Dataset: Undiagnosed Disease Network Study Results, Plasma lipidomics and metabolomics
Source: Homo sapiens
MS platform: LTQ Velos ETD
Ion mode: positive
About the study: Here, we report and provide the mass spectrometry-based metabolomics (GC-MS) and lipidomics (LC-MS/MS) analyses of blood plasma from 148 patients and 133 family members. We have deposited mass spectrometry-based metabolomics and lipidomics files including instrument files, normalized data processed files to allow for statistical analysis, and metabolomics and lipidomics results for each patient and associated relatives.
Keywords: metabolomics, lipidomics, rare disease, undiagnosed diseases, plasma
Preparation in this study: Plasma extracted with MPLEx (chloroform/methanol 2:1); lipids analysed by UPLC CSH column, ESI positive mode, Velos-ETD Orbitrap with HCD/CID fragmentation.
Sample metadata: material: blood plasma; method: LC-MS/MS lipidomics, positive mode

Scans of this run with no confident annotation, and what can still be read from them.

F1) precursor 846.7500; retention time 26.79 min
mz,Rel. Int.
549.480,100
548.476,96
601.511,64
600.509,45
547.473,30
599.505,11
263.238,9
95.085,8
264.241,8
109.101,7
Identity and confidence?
The ion is C53H100NO6+. This scan alone may not settle the call.

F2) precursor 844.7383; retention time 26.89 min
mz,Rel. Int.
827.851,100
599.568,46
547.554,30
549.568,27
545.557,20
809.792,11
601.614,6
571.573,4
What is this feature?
Tentative composition C53H98NO6+.

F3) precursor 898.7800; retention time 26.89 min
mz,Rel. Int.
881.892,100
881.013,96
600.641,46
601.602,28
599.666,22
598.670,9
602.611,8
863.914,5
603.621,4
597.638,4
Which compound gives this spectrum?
Tentative composition C57H102NO6+. The selected precursor is its M+2 isotope peak.

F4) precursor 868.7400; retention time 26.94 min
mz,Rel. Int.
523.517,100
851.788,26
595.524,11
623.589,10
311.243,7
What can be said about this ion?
Tentative composition C55H98NO6+.

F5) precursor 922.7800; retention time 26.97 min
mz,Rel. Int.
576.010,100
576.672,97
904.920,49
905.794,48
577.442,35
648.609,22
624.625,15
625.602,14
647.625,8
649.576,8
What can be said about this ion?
Tentative composition C59H104NO6+. This scan alone may not settle the call. Much of the strong signal is not assigned to this ion.

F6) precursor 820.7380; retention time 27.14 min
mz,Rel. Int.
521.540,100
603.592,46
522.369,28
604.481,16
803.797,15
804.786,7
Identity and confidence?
Tentative composition C51H98NO6+.

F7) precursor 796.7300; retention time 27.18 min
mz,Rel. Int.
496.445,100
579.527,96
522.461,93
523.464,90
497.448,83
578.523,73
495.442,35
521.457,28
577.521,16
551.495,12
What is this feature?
No annotation.

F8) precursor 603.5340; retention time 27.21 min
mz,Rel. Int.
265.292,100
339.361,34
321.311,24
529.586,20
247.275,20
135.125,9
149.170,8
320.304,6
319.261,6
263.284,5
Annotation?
The ion is C39H71O4+. This scan alone may not settle the call.
